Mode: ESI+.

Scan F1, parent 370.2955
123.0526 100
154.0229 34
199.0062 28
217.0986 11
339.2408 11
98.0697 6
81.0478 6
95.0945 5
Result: Ion formula probably C21H40NO4+. This scan alone may not settle the call. Retention 2 s.

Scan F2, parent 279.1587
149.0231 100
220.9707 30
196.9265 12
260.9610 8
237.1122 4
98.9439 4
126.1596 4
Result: C16H23O4+; most likely C16H22O4 as [M+H]+. No structure assigned. Retention 21 s.
Assigned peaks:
149.0231 C8H5O3+
237.1122 C13H17O4+ (C3H6 lost)
Chance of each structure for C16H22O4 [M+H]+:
Dibutyl phthalate, CCCCOC(=O)c1ccccc1C(=O)OCCCC: 30%
Diisobutyl phthalate, CC(C)COC(=O)c1ccccc1C(=O)OCC(C)C: 11%
MEHP, CCCCC(CC)COC(=O)c1ccccc1C(=O)O: 8%
Octyl hydrogen phthalate, CCCCCCCCOC(=O)c1ccccc1C(=O)O: 5%
not listed: 46%

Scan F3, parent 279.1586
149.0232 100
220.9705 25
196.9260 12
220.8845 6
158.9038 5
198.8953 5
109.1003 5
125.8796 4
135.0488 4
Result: C16H23O4+; most likely C16H22O4 as [M+H]+. No structure assigned. Class: Benzene and substituted derivatives. Retention 35 s.
Assigned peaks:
109.1003 C8H13+
149.0232 C8H5O3+
Chance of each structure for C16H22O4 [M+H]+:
Dibutyl phthalate, CCCCOC(=O)c1ccccc1C(=O)OCCCC: 30%
Diisobutyl phthalate, CC(C)COC(=O)c1ccccc1C(=O)OCC(C)C: 11%
MEHP, CCCCC(CC)COC(=O)c1ccccc1C(=O)O: 8%
Octyl hydrogen phthalate, CCCCCCCCOC(=O)c1ccccc1C(=O)O: 5%
not listed: 46%

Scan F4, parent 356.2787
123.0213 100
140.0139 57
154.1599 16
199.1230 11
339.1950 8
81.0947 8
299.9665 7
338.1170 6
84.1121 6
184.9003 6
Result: Ion formula probably C20H38NO4+. This scan alone may not settle the call. Much of the strong signal is not assigned to this ion. Retention 40 s.

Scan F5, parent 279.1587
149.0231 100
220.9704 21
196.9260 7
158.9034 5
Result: C16H23O4+; most likely C16H22O4 as [M+H]+. No structure assigned. Class: Benzene and substituted derivatives. Retention 58 s.
Assigned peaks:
149.0231 C8H5O3+
Chance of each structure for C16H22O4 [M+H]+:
Dibutyl phthalate, CCCCOC(=O)c1ccccc1C(=O)OCCCC: 30%
Diisobutyl phthalate, CC(C)COC(=O)c1ccccc1C(=O)OCC(C)C: 11%
MEHP, CCCCC(CC)COC(=O)c1ccccc1C(=O)O: 8%
Octyl hydrogen phthalate, CCCCCCCCOC(=O)c1ccccc1C(=O)O: 5%
not listed: 46%

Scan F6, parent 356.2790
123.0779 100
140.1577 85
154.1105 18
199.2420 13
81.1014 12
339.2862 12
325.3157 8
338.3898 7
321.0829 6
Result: Ion formula probably C20H38NO4+. This scan alone may not settle the call. Much of the strong signal is not assigned to this ion. Retention 64 s.

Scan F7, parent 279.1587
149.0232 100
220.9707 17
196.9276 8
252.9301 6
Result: C16H23O4+; most likely C16H22O4 as [M+H]+. No structure assigned. Class: Benzene and substituted derivatives. Retention 70 s.
Assigned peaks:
149.0232 C8H5O3+
Chance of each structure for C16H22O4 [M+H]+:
Dibutyl phthalate, CCCCOC(=O)c1ccccc1C(=O)OCCCC: 30%
Diisobutyl phthalate, CC(C)COC(=O)c1ccccc1C(=O)OCC(C)C: 11%
MEHP, CCCCC(CC)COC(=O)c1ccccc1C(=O)O: 8%
Octyl hydrogen phthalate, CCCCCCCCOC(=O)c1ccccc1C(=O)O: 5%
not listed: 46%

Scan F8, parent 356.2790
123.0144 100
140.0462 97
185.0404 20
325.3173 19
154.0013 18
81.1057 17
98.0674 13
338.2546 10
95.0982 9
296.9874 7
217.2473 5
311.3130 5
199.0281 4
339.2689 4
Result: Ion formula probably C20H38NO4+. This scan alone may not settle the call. Much of the strong signal is not assigned to this ion. Retention 75 s.

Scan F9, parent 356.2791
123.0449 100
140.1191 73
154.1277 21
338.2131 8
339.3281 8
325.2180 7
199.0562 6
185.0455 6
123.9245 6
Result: Ion formula probably C20H38NO4+. This scan alone may not settle the call. Retention 87 s.

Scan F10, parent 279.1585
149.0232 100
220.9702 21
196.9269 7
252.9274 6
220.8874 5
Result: C16H23O4+; most likely C16H22O4 as [M+H]+. No structure assigned. Class: Benzene and substituted derivatives. Retention 93 s.
Assigned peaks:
149.0232 C8H5O3+
Chance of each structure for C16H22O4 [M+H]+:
Dibutyl phthalate, CCCCOC(=O)c1ccccc1C(=O)OCCCC: 30%
Diisobutyl phthalate, CC(C)COC(=O)c1ccccc1C(=O)OCC(C)C: 11%
MEHP, CCCCC(CC)COC(=O)c1ccccc1C(=O)O: 8%
Octyl hydrogen phthalate, CCCCCCCCOC(=O)c1ccccc1C(=O)O: 5%
not listed: 46%

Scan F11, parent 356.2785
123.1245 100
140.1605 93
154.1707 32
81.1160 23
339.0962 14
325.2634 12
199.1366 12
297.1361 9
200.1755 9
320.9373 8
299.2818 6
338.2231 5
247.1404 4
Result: Ion formula probably C20H38NO4+. This scan alone may not settle the call. Much of the strong signal is not assigned to this ion. Retention 99 s.

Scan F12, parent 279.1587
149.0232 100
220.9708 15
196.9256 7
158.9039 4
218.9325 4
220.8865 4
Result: C16H23O4+; most likely C16H22O4 as [M+H]+. No structure assigned. Class: Benzene and substituted derivatives. Retention 105 s.
Assigned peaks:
149.0232 C8H5O3+
Chance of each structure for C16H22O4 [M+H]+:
Dibutyl phthalate, CCCCOC(=O)c1ccccc1C(=O)OCCCC: 30%
Diisobutyl phthalate, CC(C)COC(=O)c1ccccc1C(=O)OCC(C)C: 11%
MEHP, CCCCC(CC)COC(=O)c1ccccc1C(=O)O: 8%
Octyl hydrogen phthalate, CCCCCCCCOC(=O)c1ccccc1C(=O)O: 5%
not listed: 46%

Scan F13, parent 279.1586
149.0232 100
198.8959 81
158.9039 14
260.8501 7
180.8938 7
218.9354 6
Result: C16H23O4+; most likely C16H22O4 as [M+H]+. No structure assigned. Class: Benzene and substituted derivatives. Retention 129 s.
Assigned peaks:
149.0232 C8H5O3+
Chance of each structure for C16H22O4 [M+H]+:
Octyl hydrogen phthalate, CCCCCCCCOC(=O)c1ccccc1C(=O)O: 15%
not listed: 85%

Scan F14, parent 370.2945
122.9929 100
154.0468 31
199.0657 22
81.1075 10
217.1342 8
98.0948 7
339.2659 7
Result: Ion formula probably C21H40NO4+. This scan alone may not settle the call. Much of the strong signal is not assigned to this ion. Retention 133 s.

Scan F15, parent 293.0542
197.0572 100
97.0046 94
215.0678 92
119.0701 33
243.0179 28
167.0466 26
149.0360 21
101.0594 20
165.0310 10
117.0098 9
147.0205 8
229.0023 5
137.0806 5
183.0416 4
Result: Likely inorganic or metal-containing ion. This scan alone may not settle the call. Retention 143 s.

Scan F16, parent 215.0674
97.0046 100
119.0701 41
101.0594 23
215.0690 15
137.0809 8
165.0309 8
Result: Ion formula probably C6H16O6P+. Class: Organic phosphonic acids and derivatives. Retention 151 s.
Assigned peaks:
97.0046 CH6O3P+
101.0594 C5H9O2+
119.0701 C5H11O3+ (CH5O3P lost)
165.0309 C5H10O4P+ (CH6O2 lost)
215.0690 C6H16O6P+ (precursor)

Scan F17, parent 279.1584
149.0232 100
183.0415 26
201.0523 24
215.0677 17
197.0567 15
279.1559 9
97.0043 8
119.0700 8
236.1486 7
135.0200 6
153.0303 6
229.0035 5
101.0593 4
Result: Ion formula probably C16H23O4+. Class: Benzene and substituted derivatives. Retention 151 s.
Assigned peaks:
101.0593 C5H9O2+
119.0700 C5H11O3+
149.0232 C8H5O3+
279.1559 C16H23O4+ (precursor)
Chance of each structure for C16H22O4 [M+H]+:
Dibutyl phthalate, CCCCOC(=O)c1ccccc1C(=O)OCCCC: 30%
Diisobutyl phthalate, CC(C)COC(=O)c1ccccc1C(=O)OCC(C)C: 6%
not listed: 64%

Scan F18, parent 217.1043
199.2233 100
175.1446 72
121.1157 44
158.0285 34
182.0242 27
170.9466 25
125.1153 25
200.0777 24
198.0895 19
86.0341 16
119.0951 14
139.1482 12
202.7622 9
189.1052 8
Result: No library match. No formula scored well. Neutral losses: NH3 to 200.0777. Retention 155 s.

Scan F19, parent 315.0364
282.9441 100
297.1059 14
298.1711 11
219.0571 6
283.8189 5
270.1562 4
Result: Likely inorganic or metal-containing ion. This scan alone may not settle the call. Retention 157 s.

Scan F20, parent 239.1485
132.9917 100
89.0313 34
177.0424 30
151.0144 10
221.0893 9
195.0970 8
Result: The ion is C10H23O6+. This scan alone may not settle the call. Much of the strong signal is not assigned to this ion. Retention 159 s.

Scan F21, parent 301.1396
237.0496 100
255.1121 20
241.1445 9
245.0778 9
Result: Ion formula probably C16H22NaO4+. Retention 163 s.

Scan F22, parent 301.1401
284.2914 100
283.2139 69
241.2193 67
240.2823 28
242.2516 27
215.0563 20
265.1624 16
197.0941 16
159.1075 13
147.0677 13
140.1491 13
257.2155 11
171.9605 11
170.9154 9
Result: Ion formula probably C16H22NaO4+. This scan alone may not settle the call. Much of the strong signal is not assigned to this ion. Retention 172 s.

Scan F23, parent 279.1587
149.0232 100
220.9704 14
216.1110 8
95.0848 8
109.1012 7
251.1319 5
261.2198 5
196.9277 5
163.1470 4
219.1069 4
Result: C16H23O4+; most likely C16H22O4 as [M+H]+. No structure assigned. Class: Benzene and substituted derivatives. Retention 178 s.
Assigned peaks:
95.0848 C7H11+
109.1012 C8H13+
149.0232 C8H5O3+
163.1470 C12H19+
Chance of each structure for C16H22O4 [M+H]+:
Dibutyl phthalate, CCCCOC(=O)c1ccccc1C(=O)OCCCC: 30%
Diisobutyl phthalate, CC(C)COC(=O)c1ccccc1C(=O)OCC(C)C: 11%
MEHP, CCCCC(CC)COC(=O)c1ccccc1C(=O)O: 8%
Octyl hydrogen phthalate, CCCCCCCCOC(=O)c1ccccc1C(=O)O: 5%
not listed: 46%

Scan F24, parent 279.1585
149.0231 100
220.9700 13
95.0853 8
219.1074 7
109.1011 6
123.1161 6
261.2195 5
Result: C16H23O4+; most likely C16H22O4 as [M+H]+. No structure assigned. Class: Benzene and substituted derivatives. Retention 189 s.
Assigned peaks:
95.0853 C7H11+
109.1011 C8H13+
123.1161 C9H15+
149.0231 C8H5O3+
Chance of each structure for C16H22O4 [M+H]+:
Dibutyl phthalate, CCCCOC(=O)c1ccccc1C(=O)OCCCC: 30%
Diisobutyl phthalate, CC(C)COC(=O)c1ccccc1C(=O)OCC(C)C: 7%
MEHP, CCCCC(CC)COC(=O)c1ccccc1C(=O)O: 5%
not listed: 58%

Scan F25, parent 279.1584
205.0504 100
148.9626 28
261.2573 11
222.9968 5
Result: The ion is C16H23O4+. This scan alone may not settle the call. Much of the strong signal is not assigned to this ion. Retention 200 s.

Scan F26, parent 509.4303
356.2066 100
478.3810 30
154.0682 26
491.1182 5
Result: Ion formula probably C30H57N2O4+. This scan alone may not settle the call. Retention 205 s.

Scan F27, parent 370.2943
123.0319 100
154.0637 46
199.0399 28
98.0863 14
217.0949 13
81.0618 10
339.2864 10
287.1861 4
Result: Ion formula probably C21H40NO4+. This scan alone may not settle the call. Retention 222 s.

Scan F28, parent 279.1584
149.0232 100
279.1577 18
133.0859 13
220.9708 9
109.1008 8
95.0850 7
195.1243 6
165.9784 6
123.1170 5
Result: C16H23O4+; most likely C16H22O4 as [M+H]+. No structure assigned. Class: Benzene and substituted derivatives. Retention 223 s.
Assigned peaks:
95.0850 C7H11+
109.1008 C8H13+
123.1170 C9H15+
149.0232 C8H5O3+
279.1577 C16H23O4+ (precursor)
Chance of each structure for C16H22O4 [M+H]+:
Dibutyl phthalate, CCCCOC(=O)c1ccccc1C(=O)OCCCC: 10%
Diisobutyl phthalate, CC(C)COC(=O)c1ccccc1C(=O)OCC(C)C: 3%
not listed: 87%

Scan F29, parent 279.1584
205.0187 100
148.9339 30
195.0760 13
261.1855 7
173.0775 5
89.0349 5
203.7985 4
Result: Ion formula probably C16H23O4+. This scan alone may not settle the call. Much of the strong signal is not assigned to this ion. Retention 223 s.

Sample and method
Source: Homo sapiens
MS platform: LTQ Velos ETD
Method: LC-MS/MS lipidomics, positive mode
Material: blood plasma
Clinical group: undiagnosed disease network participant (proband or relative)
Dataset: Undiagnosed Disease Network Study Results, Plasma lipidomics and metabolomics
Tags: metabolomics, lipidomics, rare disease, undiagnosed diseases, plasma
